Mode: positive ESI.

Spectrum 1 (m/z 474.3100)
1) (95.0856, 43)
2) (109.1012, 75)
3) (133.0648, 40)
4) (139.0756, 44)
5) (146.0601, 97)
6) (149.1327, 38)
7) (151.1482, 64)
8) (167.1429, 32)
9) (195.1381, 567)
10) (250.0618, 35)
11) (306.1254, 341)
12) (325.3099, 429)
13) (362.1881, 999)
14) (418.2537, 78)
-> Low-mass fragments fit 151.1482 C11H19+, 109.1012 C8H13+. Elutes at 32.9 min.

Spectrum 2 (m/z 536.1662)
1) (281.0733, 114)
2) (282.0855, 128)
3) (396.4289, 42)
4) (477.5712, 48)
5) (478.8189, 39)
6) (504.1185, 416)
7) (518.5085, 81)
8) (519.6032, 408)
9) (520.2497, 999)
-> Likely siloxane background ion. A better scan would help confirm this. Elutes at 33.0 min.

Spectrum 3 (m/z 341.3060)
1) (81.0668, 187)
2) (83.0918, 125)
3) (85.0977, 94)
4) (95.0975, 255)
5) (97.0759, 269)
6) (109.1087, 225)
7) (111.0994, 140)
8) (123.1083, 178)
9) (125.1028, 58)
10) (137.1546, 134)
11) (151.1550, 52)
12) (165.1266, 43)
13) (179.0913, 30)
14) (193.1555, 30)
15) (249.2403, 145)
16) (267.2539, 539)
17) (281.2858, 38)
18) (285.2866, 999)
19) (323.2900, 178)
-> The ion is C21H41O3+. A better scan would help confirm this. Much of the strong signal is not assigned to this ion. Elutes at 33.1 min.

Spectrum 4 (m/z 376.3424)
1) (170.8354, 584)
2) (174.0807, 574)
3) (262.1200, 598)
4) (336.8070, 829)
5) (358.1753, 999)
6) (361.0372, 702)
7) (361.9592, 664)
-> Ion formula probably C21H46NO4+. A better scan would help confirm this. Elutes at 33.1 min.

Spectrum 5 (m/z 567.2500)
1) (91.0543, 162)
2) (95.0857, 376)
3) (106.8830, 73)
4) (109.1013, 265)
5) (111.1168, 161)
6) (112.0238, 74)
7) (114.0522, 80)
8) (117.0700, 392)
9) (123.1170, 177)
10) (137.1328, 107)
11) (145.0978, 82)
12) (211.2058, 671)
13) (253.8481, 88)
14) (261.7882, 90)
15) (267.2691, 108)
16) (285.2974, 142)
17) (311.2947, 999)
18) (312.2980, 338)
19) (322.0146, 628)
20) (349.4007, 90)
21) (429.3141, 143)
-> Low-mass fragments fit 137.1328 C10H17+, 123.1170 C9H15+, 117.0700 C9H9+, 111.1168 C8H15+, 109.1013 C8H13+, 95.0857 C7H11+, 91.0543 C7H7+. Elutes at 33.2 min.

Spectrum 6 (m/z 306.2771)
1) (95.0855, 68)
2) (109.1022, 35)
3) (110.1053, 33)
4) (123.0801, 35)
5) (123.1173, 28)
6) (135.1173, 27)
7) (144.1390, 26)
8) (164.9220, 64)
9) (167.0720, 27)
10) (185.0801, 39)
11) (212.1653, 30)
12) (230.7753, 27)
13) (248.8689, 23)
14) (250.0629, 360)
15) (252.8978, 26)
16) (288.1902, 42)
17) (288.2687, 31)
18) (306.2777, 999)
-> Low-mass fragments fit 144.1390 C8H18NO+, 95.0855 C7H11+. Elutes at 33.2 min.

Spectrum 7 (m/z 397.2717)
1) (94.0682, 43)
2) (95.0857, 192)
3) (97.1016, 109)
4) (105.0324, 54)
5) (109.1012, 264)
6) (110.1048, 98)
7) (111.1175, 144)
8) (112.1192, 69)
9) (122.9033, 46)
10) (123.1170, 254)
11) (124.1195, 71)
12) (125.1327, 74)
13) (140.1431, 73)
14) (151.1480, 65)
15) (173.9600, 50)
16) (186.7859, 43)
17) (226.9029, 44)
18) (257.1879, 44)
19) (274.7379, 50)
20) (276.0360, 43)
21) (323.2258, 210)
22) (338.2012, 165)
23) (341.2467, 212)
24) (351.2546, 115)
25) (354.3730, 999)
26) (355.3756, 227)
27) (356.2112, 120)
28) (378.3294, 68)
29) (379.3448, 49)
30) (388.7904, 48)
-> Low-mass fragments fit 151.1480 C11H19+, 140.1431 C9H18N+, 125.1327 C9H17+, 123.1170 C9H15+, 111.1175 C8H15+, 109.1012 C8H13+, 97.1016 C7H13+, 95.0857 C7H11+. Elutes at 33.3 min.

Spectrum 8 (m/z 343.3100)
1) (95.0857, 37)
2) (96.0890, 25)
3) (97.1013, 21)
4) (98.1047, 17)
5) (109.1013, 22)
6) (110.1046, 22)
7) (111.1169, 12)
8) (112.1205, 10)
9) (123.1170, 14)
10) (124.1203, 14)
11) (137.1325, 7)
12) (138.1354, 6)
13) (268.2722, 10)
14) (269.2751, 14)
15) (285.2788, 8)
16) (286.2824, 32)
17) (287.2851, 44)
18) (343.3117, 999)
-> Low-mass fragments fit 137.1325 C10H17+, 123.1170 C9H15+, 111.1169 C8H15+, 109.1013 C8H13+, 97.1013 C7H13+, 95.0857 C7H11+. Elutes at 33.5 min.

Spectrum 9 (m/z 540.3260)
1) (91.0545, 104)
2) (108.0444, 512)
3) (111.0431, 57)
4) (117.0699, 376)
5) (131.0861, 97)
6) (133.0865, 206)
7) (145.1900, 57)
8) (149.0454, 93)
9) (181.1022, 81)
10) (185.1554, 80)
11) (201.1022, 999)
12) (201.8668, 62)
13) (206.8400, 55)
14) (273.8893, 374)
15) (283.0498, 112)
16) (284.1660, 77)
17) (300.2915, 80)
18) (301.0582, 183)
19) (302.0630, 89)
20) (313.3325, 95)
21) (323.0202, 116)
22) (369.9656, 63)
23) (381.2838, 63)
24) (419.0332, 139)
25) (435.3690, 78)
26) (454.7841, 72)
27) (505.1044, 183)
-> Low-mass fragments fit 133.0865 C6H13O3+, 131.0861 C10H11+, 117.0699 C9H9+, 91.0545 C7H7+. Elutes at 33.5 min.

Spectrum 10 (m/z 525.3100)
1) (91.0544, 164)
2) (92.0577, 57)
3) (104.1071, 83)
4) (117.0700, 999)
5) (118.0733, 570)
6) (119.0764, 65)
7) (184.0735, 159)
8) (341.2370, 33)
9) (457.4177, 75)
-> Low-mass fragments fit 117.0700 C9H9+, 104.1071 C5H14NO+, 91.0544 C7H7+. Elutes at 33.5 min.

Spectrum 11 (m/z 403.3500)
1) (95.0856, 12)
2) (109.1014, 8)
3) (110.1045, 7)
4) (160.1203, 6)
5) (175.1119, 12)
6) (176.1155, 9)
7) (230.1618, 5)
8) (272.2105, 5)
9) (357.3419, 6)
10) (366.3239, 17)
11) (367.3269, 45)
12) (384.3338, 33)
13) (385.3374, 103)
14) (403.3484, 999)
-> Low-mass fragments fit 109.1014 C8H13+, 95.0856 C7H11+. Elutes at 33.6 min.

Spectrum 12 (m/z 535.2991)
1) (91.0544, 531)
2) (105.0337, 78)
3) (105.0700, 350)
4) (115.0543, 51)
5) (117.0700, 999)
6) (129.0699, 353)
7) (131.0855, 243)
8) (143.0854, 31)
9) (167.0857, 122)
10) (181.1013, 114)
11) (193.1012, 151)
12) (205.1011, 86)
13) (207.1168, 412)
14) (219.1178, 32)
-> Low-mass fragments fit 131.0855 C10H11+, 129.0699 C10H9+, 117.0700 C9H9+, 115.0543 C9H7+, 105.0700 C8H9+, 91.0544 C7H7+. Ranked ion formulas (unconfirmed): C40H39O+ (score 0.14, explains 96%). Elutes at 33.8 min.

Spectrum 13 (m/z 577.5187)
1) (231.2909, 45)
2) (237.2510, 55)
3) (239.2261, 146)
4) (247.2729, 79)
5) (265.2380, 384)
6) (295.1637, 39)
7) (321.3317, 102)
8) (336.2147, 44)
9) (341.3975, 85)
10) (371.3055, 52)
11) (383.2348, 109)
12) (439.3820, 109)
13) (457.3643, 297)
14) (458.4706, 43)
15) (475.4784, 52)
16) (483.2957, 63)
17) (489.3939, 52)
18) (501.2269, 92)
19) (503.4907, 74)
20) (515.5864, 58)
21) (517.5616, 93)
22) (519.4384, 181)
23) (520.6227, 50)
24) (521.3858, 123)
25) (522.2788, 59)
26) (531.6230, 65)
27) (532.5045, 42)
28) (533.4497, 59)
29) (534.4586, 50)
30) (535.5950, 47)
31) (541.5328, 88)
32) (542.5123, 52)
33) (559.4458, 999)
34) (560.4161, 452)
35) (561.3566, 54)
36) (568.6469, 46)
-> The ion is C37H69O4+. A better scan would help confirm this. Elutes at 34.0 min.

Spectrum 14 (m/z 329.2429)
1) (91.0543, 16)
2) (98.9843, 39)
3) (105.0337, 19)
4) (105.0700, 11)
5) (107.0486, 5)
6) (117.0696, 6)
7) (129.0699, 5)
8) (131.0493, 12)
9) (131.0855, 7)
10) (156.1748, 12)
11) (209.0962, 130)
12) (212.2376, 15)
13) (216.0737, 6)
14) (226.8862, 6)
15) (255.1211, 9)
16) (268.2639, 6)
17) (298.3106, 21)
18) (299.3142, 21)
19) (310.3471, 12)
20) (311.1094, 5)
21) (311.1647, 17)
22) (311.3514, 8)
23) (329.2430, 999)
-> Low-mass fragments fit 156.1748 C10H22N+, 105.0700 C8H9+, 91.0543 C7H7+. Elutes at 34.1 min.

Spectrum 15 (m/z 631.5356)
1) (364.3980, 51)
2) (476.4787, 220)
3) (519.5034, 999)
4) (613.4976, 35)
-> Likely inorganic or metal-containing ion. A better scan would help confirm this. Elutes at 34.2 min.

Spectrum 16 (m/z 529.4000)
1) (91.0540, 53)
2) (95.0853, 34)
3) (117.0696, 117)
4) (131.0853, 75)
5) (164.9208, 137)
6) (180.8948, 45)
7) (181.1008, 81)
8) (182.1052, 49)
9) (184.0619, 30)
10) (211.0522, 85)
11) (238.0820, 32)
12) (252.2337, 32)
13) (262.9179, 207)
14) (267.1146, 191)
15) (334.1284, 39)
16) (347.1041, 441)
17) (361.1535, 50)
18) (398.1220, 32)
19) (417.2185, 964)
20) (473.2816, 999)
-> Low-mass fragments fit 131.0853 C10H11+, 117.0696 C9H9+, 91.0540 C7H7+. Elutes at 34.4 min.

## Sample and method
Source: Homo sapiens
Mass spectrometer: LTQ Orbitrap Velos
Study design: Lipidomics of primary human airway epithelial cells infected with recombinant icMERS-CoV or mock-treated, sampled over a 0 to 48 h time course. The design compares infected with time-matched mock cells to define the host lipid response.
Material: primary human airway epithelial cells
Time: 36 h
Method: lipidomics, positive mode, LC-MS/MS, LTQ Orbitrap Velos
Extract: MPLEx chloroform/methanol, lipid phase
Treatment: icMERS-CoV infection
Project: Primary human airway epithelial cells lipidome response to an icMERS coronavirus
